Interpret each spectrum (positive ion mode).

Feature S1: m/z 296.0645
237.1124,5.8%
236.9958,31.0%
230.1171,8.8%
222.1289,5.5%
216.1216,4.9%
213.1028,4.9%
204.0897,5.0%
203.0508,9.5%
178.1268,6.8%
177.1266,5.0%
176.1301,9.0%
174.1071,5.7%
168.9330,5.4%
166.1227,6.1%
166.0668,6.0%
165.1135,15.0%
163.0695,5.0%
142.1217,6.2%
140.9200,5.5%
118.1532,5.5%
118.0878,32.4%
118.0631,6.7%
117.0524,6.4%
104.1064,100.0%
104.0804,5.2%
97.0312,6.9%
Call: Likely Glycero-3-phosphocholine, C[N+](C)(C)CCOP(=O)([O-])OCC(O)CO (C8H20NO6P, [M+K]+). Class: Glycerophospholipids. A better scan would help confirm this. Estimated probability 0.81. tR 0.3 min.
Fragment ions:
  104.1064 = C5H14NO+ choline
  142.1217 = C8H16NO+
Structure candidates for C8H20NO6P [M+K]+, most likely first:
  Glycero-3-phosphocholine, C[N+](C)(C)CCOP(=O)([O-])OCC(O)CO, p=0.81
  not listed, p=0.19

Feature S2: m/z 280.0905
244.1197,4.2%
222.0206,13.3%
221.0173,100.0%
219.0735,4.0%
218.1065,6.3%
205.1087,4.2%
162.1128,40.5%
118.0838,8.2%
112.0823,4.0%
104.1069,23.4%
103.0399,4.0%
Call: Tentatively Glycero-3-phosphocholine, C[N+](C)(C)CCOP(=O)([O-])OCC(O)CO (C8H20NO6P, [M+Na]+). Class: Glycerophospholipids. Estimated probability 0.58. tR 0.3 min.
Fragment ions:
  104.1069 = C5H14NO+
  162.1128 = C7H16NO3+
  221.0173 = C5H11NaO6P+
Structure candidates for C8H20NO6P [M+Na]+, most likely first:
  Glycero-3-phosphocholine, C[N+](C)(C)CCOP(=O)([O-])OCC(O)CO, p=0.58
  beta-glycerylphosphocholine, C[N+](C)(C)CCOP(=O)([O-])OC(CO)CO, p=0.16
  not listed, p=0.26

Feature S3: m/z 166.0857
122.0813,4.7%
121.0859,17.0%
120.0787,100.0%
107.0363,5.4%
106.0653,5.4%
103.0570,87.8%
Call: Ion formula probably C9H12NO2+. A better scan would help confirm this. Much of the strong signal is not assigned to this ion. tR 0.6 min.

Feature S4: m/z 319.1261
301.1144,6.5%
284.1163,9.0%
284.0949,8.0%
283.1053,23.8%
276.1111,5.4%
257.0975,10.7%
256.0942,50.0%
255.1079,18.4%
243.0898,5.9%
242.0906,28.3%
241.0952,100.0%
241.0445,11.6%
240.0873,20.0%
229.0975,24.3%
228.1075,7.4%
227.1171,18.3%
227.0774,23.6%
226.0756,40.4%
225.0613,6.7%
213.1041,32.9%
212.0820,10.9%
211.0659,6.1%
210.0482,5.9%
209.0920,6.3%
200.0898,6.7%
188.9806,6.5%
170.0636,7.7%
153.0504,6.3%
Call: Ion formula probably C16H19N2O5+. Another ion of the same compound would help confirm this. Estimated probability 0.74. tR 3.3 min.
Fragment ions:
  153.0504 = C3H9N2O5+
  209.0920 = C10H13N2O3+
  212.0820 = C14H12O2+•
  227.0774 = C10H13NO5+•
  227.1171 = C14H15N2O+
  229.0975 = C13H13N2O2+
  240.0873 = C11H14NO5+
  241.0952 = C14H13N2O2+
  242.0906 = C10H14N2O5+•

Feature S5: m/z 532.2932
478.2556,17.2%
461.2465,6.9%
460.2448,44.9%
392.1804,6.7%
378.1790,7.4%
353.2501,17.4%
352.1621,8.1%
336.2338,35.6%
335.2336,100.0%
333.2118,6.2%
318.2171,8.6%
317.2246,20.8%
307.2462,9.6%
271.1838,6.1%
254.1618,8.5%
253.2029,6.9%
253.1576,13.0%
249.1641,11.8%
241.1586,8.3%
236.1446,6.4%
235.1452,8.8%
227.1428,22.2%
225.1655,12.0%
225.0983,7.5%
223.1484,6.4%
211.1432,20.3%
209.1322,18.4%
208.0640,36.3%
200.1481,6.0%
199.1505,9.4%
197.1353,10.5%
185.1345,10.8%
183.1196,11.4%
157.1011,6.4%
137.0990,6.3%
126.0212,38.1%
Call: Ion C26H46NO8S+, likely [M+H]+ of C26H45NO8S; structure open. Class: Steroids and steroid derivatives. Estimated probability 0.94. tR 3.8 min.
Fragment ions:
  126.0212 = C2H8NO3S+
  157.1011 = C12H13+
  183.1196 = C11H19S+
  185.1345 = C11H21S+
  197.1353 = C12H21S+
  199.1505 = C12H23S+
  208.0640 = C7H14NO4S+
  209.1322 = C16H17+
  223.1484 = C17H19+
  225.1655 = C14H25S+
  227.1428 = C16H19O+
  241.1586 = C17H21O+
  249.1641 = C19H21+
  253.1576 = C18H21O+
  317.2246 = C24H29+
  353.2501 = C21H37O2S+

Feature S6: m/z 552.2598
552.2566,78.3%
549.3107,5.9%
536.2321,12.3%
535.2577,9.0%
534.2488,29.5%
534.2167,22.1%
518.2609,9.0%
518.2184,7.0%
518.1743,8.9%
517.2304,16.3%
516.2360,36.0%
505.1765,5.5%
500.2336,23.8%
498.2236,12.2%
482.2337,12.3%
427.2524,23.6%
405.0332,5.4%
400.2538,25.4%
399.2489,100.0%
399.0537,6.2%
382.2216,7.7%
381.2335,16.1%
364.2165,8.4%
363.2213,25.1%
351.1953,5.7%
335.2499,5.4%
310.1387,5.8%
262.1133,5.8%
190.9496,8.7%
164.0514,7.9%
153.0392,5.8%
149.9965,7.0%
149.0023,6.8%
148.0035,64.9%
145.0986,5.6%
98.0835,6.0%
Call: Ion formula probably C26H43NNaO8S+. Class: Steroids and steroid derivatives. Estimated probability 0.54. tR 3.9 min.
Fragment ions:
  149.0023 = C6H6NaOS+
  153.0392 = C4H9O6+
  363.2213 = C18H35O5S+
  364.2165 = C17H34NO5S+
  399.2489 = C23H36NaO4+
  427.2524 = C23H39O5S+
  498.2236 = C23H39NaO8S+•
  500.2336 = C24H38NO8S+
  534.2488 = C26H41NNaO7S+
  552.2566 = C26H43NNaO8S+ precursor

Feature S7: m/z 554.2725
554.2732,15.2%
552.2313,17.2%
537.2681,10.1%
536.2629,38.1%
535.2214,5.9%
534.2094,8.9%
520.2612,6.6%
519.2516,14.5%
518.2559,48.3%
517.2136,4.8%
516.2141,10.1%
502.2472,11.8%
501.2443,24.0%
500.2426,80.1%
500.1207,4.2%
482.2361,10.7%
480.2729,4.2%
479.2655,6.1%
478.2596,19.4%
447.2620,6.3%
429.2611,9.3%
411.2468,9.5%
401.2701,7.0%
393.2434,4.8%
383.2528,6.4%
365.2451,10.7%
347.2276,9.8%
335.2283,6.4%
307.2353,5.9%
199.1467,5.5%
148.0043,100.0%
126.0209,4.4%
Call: [M+Na]+ of C26H45NO8S; a weak lead is CC(CC(O)C(=O)NCCS(=O)(=O)O)C1CCC2C3C(O)CC4CC(O)CCC4(C)C3CC(O)C12C or something close to it. Class: Steroids and steroid derivatives. Estimated probability 0.51. tR 4.0 min.
Fragment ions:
  126.0209 = C2H8NO3S+
  148.0043 = C2H7NNaO3S+
  383.2528 = C23H36NaO3+
  480.2729 = C24H43NNaO5S+
  536.2629 = C26H43NNaO7S+
  554.2732 = C26H45NNaO8S+ precursor
Structure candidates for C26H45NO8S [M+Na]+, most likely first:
  CC(CC(O)C(=O)NCCS(=O)(=O)O)C1CCC2C3C(O)CC4CC(O)CCC4(C)C3CC(O)C12C, p=0.39
  CC(CC(O)C(=O)NCCS(=O)(=O)O)C1CC(O)C2C3C(O)CC4CC(O)CCC4(C)C3CCC12C, p=0.05
  not listed, p=0.56

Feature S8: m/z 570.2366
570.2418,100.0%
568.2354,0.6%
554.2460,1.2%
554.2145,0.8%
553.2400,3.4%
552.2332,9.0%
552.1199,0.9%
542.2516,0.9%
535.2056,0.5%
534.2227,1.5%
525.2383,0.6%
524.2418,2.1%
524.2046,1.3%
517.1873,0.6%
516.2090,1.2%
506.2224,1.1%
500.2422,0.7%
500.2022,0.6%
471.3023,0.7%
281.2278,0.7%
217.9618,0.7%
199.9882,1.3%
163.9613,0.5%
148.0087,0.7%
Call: Losses from the precursor: 3 H2O to 516.2090, CH2O2 + H2O to 506.2224. tR 4.0 min.

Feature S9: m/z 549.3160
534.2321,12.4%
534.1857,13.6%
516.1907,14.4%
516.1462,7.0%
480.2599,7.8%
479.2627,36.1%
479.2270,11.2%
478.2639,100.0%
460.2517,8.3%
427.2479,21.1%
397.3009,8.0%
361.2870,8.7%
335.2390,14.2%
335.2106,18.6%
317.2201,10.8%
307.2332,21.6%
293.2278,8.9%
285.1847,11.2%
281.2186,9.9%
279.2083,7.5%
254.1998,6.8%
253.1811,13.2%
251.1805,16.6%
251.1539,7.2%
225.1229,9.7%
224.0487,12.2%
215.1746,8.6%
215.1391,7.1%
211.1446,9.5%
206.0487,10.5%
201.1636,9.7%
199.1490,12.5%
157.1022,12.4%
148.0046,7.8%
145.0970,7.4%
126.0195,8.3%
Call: Ion C26H49N2O8S+, likely [M+NH4]+ of C26H45NO8S; structure open. A better scan would help confirm this. Estimated probability 0.71. tR 4.1 min.
Fragment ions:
  145.0970 = C6H13N2O2+
  199.1490 = C15H19+
  201.1636 = C15H21+
  206.0487 = C7H12NO4S+
  211.1446 = C11H19N2O2+
  215.1391 = C10H19N2O3+
  215.1746 = C11H23N2O2+
  225.1229 = C11H17N2O3+
  251.1539 = C17H19N2+
  251.1805 = C19H23+
  253.1811 = C18H23N+•
  279.2083 = C13H31N2O2S+
  285.1847 = C19H25O2+
  335.2390 = C21H35OS+
  361.2870 = C19H41N2O2S+
  460.2517 = C26H38NO4S+
  478.2639 = C26H40NO5S+
  480.2599 = C22H42NO8S+
Structure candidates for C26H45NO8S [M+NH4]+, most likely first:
  CC(CCC(=O)NCCS(=O)(=O)O)C1CCC2C3C(O)CC4C(O)C(O)CCC4(C)C3CC(O)C12C, p=0.10
  CC(CCC(=O)NCCS(=O)(=O)O)C1CCC2(O)C3C(O)CC4CC(O)CC(O)C4(C)C3CCC12C, p=0.05
  CC(CC(O)C(=O)NCCS(=O)(=O)O)C1CC(O)C2C3C(O)CC4CC(O)CCC4(C)C3CCC12C, p=0.04
  not listed, p=0.81

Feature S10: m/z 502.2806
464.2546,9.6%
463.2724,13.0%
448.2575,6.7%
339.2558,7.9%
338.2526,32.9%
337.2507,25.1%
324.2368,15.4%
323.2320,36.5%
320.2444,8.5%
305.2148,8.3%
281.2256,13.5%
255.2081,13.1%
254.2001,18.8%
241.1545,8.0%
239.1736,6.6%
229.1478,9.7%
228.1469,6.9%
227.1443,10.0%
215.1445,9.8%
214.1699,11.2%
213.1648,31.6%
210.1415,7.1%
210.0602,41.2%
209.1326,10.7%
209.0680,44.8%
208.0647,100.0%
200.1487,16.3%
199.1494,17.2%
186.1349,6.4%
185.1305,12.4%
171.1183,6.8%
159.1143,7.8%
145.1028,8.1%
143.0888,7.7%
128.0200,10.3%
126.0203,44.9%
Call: Ion C25H44NO7S+, likely [M+H]+ of C25H43NO7S; structure open. Class: Steroids and steroid derivatives. Estimated probability 0.95. tR 4.1 min.
Fragment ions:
  143.0888 = C8H15S+
  208.0647 = C7H14NO4S+
  209.1326 = C16H17+
  210.0602 = C6H12NO7+
  213.1648 = C16H21+
  305.2148 = C16H33O3S+
  320.2444 = C16H34NO5+
  337.2507 = C24H33O+
  463.2724 = C23H43O7S+
Structure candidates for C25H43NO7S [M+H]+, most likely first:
  CC(CCC(=O)NCCS(=O)(=O)O)C1C(O)CC2C1CCC1C2C(O)CC2CC(O)CCC21C (in silico), p=0.07
  CC(CCC(=O)NCCS(=O)(=O)O)C1C(O)CC2C3C(O)CC4CC(O)CCC4C3CCC21C (in silico), p=0.04
  CC(CC(=O)NCCS(=O)(=O)O)C1C(O)CC2C3C(O)CC4CC(O)CCC4(C)C3CCC21C (in silico), p=0.04
  not listed, p=0.85

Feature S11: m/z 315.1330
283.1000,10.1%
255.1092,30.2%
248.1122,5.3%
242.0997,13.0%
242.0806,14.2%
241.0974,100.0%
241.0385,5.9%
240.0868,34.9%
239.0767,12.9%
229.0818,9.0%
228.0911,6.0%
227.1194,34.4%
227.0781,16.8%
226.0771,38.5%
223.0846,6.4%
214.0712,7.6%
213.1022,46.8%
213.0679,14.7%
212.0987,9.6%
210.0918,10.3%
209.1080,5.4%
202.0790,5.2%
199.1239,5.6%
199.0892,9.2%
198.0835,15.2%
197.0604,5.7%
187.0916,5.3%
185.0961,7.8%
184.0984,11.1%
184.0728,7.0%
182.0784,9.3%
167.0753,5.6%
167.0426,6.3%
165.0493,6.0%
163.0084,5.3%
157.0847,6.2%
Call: Composition C17H19N2O4+; not identified further. A better scan would help confirm this. tR 4.2 min.

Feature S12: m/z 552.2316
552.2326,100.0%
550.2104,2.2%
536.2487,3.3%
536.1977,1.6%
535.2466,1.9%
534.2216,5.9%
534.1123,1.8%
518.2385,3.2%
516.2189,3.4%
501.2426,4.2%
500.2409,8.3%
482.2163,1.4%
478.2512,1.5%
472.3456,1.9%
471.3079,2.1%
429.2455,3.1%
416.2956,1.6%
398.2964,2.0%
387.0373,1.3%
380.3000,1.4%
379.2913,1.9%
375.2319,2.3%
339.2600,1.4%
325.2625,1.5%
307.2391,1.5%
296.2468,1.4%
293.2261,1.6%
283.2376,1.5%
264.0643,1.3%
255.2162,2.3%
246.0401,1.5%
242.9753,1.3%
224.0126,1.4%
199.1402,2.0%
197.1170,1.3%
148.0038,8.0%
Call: Ion formula probably C27H35N3NaO8+. A better scan would help confirm this. tR 4.2 min.

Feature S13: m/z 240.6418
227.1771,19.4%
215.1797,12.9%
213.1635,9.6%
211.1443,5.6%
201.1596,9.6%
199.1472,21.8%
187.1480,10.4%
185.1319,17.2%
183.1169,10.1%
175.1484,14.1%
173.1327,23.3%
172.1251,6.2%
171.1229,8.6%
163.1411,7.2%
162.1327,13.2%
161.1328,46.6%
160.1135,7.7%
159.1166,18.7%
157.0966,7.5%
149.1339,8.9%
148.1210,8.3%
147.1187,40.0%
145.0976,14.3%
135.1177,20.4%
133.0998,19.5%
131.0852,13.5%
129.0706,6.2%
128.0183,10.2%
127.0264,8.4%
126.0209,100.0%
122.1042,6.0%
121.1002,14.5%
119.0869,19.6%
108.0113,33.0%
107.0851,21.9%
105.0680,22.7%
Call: No confident match or formula. tR 4.4 min.

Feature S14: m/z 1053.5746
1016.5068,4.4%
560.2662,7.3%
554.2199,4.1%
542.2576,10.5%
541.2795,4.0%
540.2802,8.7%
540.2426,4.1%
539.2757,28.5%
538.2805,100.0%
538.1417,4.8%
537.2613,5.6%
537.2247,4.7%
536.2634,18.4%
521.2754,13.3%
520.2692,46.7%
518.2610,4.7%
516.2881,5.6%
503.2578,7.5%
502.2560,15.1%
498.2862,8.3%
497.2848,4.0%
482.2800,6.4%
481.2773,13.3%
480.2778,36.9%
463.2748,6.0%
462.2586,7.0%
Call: Composition C52H90N2NaO14S2+; not identified further. Much of the strong signal is not assigned to this ion. tR 4.4 min.

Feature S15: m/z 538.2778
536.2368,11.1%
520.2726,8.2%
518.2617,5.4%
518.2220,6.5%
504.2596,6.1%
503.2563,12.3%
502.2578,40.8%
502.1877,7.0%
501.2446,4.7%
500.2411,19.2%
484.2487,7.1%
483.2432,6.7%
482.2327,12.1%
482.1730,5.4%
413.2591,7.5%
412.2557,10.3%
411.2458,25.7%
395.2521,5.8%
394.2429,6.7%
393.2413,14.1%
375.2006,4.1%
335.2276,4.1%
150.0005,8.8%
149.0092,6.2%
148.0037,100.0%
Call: Likely Taurocholic acid, CC(CCC(=O)NCCS(=O)(=O)O)C1CCC2C3C(O)CC4CC(O)CCC4(C)C3CC(O)C12C or a close isomer (C26H45NO7S, [M+Na]+). Class: Steroids and steroid derivatives. Estimated probability 0.74. tR 4.4 min.
Fragment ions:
  411.2458 = C22H37NO4S+•
  483.2432 = C25H39O7S+
  520.2726 = C26H43NNaO6S+
Structure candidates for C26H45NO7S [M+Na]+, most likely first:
  taurohyocholic acid, CC(CCC(=O)NCCS(=O)(=O)O)C1CCC2C3C(O)C(O)C4CC(O)CCC4(C)C3CCC12C, p=0.16
  Taurocholic acid, CC(CCC(=O)NCCS(=O)(=O)O)C1CCC2C3C(O)CC4CC(O)CCC4(C)C3CC(O)C12C, p=0.12
  CC(CCC(=O)NCCS(=O)(=O)O)C1CCC2C3CC(O)C4CC(O)CCC4(C)C3CC(O)C12C, p=0.04
  CC(CCC(=O)NCCS(=O)(=O)O)C1CCC2C3C(O)CC4CC(O)CCC4(C)C3C(O)CC12C, p=0.03
  not listed, p=0.65

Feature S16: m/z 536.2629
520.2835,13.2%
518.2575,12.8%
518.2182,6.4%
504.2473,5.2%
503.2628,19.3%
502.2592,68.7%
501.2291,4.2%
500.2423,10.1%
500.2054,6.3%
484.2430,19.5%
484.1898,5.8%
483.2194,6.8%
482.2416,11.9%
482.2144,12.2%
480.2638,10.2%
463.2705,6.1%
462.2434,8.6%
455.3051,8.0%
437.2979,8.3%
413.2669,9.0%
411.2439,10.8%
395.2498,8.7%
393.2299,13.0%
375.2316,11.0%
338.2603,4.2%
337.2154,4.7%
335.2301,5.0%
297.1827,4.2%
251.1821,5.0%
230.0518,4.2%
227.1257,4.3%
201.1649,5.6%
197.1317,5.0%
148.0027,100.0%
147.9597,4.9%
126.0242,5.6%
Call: [M+Na]+ of C26H43NO7S; a weak lead is CC(CCC(=O)NCCS(=O)(=O)O)C1CCC2C3C(O)CC4CC(O)CCC4(C)C3CC(=O)C12C or something close to it. Class: Steroids and steroid derivatives. Estimated probability 0.52. tR 4.5 min.
Fragment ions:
  197.1317 = C15H17+
  227.1257 = C10H20NaO4+
  251.1821 = C16H27S+
  297.1827 = C18H26NaO2+
  375.2316 = C21H36NaO2S+
  393.2299 = C19H37O6S+
  411.2439 = C22H37NO4S+•
  462.2434 = C23H37NNaO7+
  482.2144 = C22H37NNaO7S+
Structure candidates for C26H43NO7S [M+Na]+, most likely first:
  CC(CCC(=O)NCCS(=O)(=O)O)C1CCC2C3C(O)CC4CC(O)CCC4(C)C3CC(=O)C12C, p=0.20
  not listed, p=0.80

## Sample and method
Source given for the study: animalia
Acquired on: maXis
Preparation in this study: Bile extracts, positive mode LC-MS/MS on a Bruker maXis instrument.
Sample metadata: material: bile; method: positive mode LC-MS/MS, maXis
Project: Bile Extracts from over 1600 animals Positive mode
Tags: Bile Acids, Animals, Bile Salts
